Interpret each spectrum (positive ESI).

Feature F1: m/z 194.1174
58.0656/14 [C3H8N+] 107.0490/2 135.0440/56 [C8H7O2+ (C3H9N lost)] 136.0473/2 194.1175/100 [C11H16NO2+ (precursor)]
Interpretation: [M]+ of C11H16NO2; best candidate, uncertain: (4-carboxyphenyl)methyl-trimethylazanium, C[N+](C)(C)Cc1ccc(C(=O)O)cc1. Estimated probability 0.58. Retention time: 141 s.
Ranked candidates for C11H16NO2 [M]+: (4-carboxyphenyl)methyl-trimethylazanium, C[N+](C)(C)Cc1ccc(C(=O)O)cc1: 0.58; (3-carboxyphenyl)methyl-trimethylazanium, C[N+](C)(C)Cc1cccc(C(=O)O)c1: 0.06; none of these: 0.36

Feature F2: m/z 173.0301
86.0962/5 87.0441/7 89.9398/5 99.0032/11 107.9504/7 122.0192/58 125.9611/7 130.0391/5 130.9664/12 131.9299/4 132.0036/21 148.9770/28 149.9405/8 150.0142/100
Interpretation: Likely inorganic or metal-containing ion. This scan alone may not settle the call. Estimated probability 0.78. Retention time: 141 s.

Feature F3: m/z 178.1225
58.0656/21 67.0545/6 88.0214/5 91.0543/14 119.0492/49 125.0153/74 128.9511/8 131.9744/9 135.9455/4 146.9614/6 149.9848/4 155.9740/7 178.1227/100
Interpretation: C11H16NO+; most likely C11H16NO as [M]+. No structure assigned. Retention time: 145 s.

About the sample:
Source: Mus musculus
Instrument: Q Exactive
Preparation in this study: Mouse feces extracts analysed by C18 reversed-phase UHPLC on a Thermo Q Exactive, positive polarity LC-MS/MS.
Medium: high-fat diet
Material: feces
Dataset: SEED - Fpr1
